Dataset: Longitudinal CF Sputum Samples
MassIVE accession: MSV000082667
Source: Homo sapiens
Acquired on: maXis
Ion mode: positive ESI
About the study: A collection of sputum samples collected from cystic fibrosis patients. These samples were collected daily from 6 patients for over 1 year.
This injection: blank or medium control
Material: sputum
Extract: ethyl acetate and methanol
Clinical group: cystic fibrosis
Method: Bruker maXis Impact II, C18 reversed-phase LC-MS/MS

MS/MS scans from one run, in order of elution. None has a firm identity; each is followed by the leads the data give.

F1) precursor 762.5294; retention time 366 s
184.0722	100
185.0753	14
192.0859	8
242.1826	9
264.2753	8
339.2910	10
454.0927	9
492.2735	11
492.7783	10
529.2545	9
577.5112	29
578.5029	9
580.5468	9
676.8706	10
Fragments: 492.2735 C23H43NO8P+, 192.0859 C7H14NO5+. Probably PS 34:1, C40H76NO10P, as [M+H]+. (p = 0.74)

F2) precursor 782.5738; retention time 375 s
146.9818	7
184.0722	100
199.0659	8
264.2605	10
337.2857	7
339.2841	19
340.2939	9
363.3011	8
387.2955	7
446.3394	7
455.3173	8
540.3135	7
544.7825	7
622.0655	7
C44H81NO8P+; most likely C44H80NO8P as [M+H]+. No structure assigned. This scan alone may not settle the call. (p = 0.78)

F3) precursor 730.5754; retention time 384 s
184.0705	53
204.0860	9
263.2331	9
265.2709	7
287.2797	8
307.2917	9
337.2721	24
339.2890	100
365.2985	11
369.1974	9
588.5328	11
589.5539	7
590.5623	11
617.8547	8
Assigned ions: 590.5623 C35H77NO3P+, 588.5328 C38H70NO3+, 339.2890 C21H39O3+, 337.2721 C21H37O3+. Best ion formula, uncertain: C41H81NO7P+. Likely class: Glycerophospholipids. (p = 0.74)

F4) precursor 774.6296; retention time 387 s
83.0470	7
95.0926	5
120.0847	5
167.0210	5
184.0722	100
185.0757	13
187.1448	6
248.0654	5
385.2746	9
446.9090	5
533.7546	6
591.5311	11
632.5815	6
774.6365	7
Probably PC O-36:1, C44H88NO7P, as [M+H]+. This scan alone may not settle the call. (p = 0.80)

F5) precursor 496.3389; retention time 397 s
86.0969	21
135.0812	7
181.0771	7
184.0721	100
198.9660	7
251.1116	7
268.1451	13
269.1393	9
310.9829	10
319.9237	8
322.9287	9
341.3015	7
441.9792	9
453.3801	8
Best ion formula, uncertain: C24H51NO7P+. Likely class: Glycerophospholipids. (p = 0.89)

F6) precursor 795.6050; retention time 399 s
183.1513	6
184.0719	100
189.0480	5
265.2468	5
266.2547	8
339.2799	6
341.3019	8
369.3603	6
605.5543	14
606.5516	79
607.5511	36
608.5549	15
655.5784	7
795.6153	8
Best ion formula, uncertain: C45H84N2O7P+. Another ion of the same compound would help confirm this. (p = 0.59)

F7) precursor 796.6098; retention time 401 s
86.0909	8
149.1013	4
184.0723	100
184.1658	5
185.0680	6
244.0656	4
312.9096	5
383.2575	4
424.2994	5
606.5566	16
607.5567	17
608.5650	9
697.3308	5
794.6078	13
Best ion formula, uncertain: C44H88NNaO7P+. Another ion of the same compound would help confirm this. (p = 0.80)

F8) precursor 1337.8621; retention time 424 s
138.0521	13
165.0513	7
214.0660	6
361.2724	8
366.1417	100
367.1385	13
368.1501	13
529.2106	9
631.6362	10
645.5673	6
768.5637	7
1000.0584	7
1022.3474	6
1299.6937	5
Best ion formula, uncertain: C68H125N2O23+. This scan alone may not settle the call. (p = 0.80).
Candidates for C68H124N2O23 [M+H]+, with the chance of each: Gb4Cer d18:1/24:1, CCCCCCCCC=CCCCCCCCCCCCCCC(=O)NC(COC1OC(CO)C(OC2OC(CO)C(OC3OC(CO)C(O)C(OC4OC(CO)C(O)C(O)C4NC(C)=O)C3O)C(O)C2O)C(O)C1O)C(O)C=CCCCCCCCCCCCCC: 0.11 | GA1 d18:1/24:1, CCCCCCCCC=CCCCCCCCCCCCCCC(=O)NC(COC1OC(CO)C(OC2OC(CO)C(OC3OC(CO)C(O)C(OC4OC(CO)C(O)C(O)C4O)C3NC(C)=O)C(O)C2O)C(O)C1O)C(O)C=CCCCCCCCCCCCCC: 0.08 | GA1 d20:0/22:2, CCCCCC=CCC=CCCCCCCCCCCCC(=O)NC(COC1OC(CO)C(OC2OC(CO)C(OC3OC(CO)C(O)C(OC4OC(CO)C(O)C(O)C4O)C3NC(C)=O)C(O)C2O)C(O)C1O)C(O)CCCCCCCCCCCCCCCCC: 0.07 | GA1 d20:1/22:1, CCCCCCCCC=CCCCCCCCCCCCC(=O)NC(COC1OC(CO)C(OC2OC(CO)C(OC3OC(CO)C(O)C(OC4OC(CO)C(O)C(O)C4O)C3NC(C)=O)C(O)C2O)C(O)C1O)C(O)C=CCCCCCCCCCCCCCCC: 0.04 | iGb4Cer d18:1/24:1, CCCCCCCCC=CCCCCCCCCCCCCCC(=O)NC(COC1OC(CO)C(OC2OC(CO)C(O)C(OC3OC(CO)C(O)C(OC4OC(CO)C(O)C(O)C4NC(C)=O)C3O)C2O)C(O)C1O)C(O)C=CCCCCCCCCCCCCC: 0.03 | something else: 0.67

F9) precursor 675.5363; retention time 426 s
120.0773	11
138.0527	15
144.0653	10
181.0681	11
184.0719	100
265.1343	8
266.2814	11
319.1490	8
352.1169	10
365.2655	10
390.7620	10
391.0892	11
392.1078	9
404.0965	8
C37H76N2O6P+; most likely C37H75N2O6P as [M+H]+. No structure assigned. This scan alone may not settle the call. (p = 0.75)

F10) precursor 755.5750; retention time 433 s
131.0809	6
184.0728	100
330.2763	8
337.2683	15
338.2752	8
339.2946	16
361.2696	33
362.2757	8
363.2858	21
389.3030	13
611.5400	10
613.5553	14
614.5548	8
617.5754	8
Best ion formula, uncertain: C43H81NO7P+. The selected precursor is its M+1 isotope peak. (p = 0.71)

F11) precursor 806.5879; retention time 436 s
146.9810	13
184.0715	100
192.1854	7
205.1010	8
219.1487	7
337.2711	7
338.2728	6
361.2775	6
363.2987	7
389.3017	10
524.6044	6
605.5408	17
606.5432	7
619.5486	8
Fragment formulas: 619.5486 C36H75O7+, 389.3017 C25H41O3+, 337.2711 C21H37O3+, 205.1010 C16H13+. Best ion formula, uncertain: C43H85NO10P+. (p = 0.54)

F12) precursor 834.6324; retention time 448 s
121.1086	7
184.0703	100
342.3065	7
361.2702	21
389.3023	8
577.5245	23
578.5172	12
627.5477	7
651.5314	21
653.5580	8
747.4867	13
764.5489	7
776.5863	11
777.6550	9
Best ion formula, uncertain: C49H89NO7P+. This scan alone may not settle the call.

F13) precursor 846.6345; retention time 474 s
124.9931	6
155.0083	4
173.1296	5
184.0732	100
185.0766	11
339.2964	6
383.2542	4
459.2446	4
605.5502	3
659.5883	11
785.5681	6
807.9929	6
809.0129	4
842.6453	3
Best ion formula, uncertain: C48H90NNaO7P+. Another ion of the same compound would help confirm this. (p = 0.68)

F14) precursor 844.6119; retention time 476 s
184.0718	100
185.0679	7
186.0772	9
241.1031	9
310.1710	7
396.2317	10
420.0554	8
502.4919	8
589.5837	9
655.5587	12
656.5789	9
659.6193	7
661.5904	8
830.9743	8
A weak lead: PC O-42:8, C50H86NO7P, [M+H]+. This scan alone may not settle the call. (p = 0.55)

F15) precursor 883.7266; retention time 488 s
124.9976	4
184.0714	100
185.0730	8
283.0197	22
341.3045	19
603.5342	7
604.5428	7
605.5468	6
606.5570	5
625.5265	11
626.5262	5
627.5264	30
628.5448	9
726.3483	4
Fragment formulas: 626.5262 C37H73NO4P+, 606.5570 C35H77NO4P+, 604.5428 C35H75NO4P+. Best ion formula, uncertain: C51H100N2O7P+.

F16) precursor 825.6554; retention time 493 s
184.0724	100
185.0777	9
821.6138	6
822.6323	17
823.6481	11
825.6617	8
A weak lead: PC O-40:4, C48H90NO7P, [M+H]+. The selected precursor is its M+1 isotope peak. (p = 0.53)

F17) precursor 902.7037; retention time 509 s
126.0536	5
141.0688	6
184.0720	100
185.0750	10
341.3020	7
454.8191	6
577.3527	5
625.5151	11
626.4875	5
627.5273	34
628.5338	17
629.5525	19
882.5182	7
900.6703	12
A weak lead: PC O-46:7, C54H96NO7P, [M+H]+. This scan alone may not settle the call. (p = 0.65)

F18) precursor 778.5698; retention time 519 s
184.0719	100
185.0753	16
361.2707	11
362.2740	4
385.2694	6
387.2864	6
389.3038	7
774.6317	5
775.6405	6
Best ion formula, uncertain: C45H81NO7P+. (p = 0.76)

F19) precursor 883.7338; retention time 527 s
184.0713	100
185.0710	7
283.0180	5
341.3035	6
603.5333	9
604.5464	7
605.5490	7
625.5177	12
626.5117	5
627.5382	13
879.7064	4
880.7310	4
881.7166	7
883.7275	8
A weak lead: PC O-44:3, C52H100NO7P, [M+H]+. The selected precursor is its M+1 isotope peak. (p = 0.52)

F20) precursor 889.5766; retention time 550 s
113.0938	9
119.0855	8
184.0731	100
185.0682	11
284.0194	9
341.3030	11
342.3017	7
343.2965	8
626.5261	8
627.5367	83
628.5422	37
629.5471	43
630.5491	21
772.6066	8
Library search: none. Formula: undetermined. Fragments with one fitting formula: 119.0855 C9H11+.

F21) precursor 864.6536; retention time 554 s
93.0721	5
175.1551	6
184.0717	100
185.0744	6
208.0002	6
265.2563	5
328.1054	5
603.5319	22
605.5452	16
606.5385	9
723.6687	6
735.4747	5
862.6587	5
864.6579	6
C50H91NO8P+; most likely C50H90NO8P as [M+H]+. No structure assigned. Likely class: Glycerophospholipids. This scan alone may not settle the call. (p = 0.92)

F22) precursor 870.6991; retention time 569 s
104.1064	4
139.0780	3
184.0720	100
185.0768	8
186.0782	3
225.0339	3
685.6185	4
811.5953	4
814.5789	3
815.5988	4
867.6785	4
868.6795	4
C50H97NO8P+; most likely C50H96NO8P as [M+H]+. No structure assigned. This scan alone may not settle the call. (p = 0.83)

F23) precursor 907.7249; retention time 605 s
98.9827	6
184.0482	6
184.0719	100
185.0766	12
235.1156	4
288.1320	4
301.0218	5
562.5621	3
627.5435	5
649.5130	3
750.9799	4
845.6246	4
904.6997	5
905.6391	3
A weak lead: PC O-46:5, C54H100NO7P, [M+H]+. The selected precursor is its M+1 isotope peak. (p = 0.64)

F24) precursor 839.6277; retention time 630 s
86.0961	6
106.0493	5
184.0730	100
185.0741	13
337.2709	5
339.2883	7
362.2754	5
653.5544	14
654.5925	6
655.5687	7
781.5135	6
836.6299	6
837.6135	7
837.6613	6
Best ion formula, uncertain: C47H88N2O8P+.

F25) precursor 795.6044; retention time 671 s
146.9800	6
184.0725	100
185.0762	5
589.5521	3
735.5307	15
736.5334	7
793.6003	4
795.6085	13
A weak lead: SM 40:5;O3, C45H83N2O7P, [M+H]+. This scan alone may not settle the call. (p = 0.58)

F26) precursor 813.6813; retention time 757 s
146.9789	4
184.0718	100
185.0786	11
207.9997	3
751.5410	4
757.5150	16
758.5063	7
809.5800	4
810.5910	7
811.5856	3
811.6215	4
C47H94N2O6P+; most likely C47H93N2O6P as [M+H]+. No structure assigned. Likely class: Sphingolipids. This scan alone may not settle the call. (p = 0.88)

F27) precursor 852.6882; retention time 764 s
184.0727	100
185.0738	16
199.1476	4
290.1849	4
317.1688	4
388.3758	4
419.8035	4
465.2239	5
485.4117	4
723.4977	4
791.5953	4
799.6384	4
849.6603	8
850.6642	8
Probably PC O-42:4, C50H94NO7P, as [M+H]+. This scan alone may not settle the call. (p = 0.74)

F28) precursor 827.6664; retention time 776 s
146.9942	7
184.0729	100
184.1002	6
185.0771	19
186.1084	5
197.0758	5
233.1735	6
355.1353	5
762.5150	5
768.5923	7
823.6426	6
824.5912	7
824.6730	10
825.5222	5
A weak lead: PC O-40:3, C48H92NO7P, [M+H]+. The selected precursor is its M+1 isotope peak. (p = 0.60)

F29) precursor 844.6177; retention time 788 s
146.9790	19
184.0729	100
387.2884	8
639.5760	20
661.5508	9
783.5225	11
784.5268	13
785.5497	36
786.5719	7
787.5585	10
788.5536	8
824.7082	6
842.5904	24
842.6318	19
Assigned ions: 788.5536 C44H80NNaO7P+, 787.5585 C45H81NaO7P+, 785.5497 C45H79NaO7P+, 639.5760 C38H81NaO3P+. Best ion formula, uncertain: C48H88NNaO7P+. (p = 0.52)
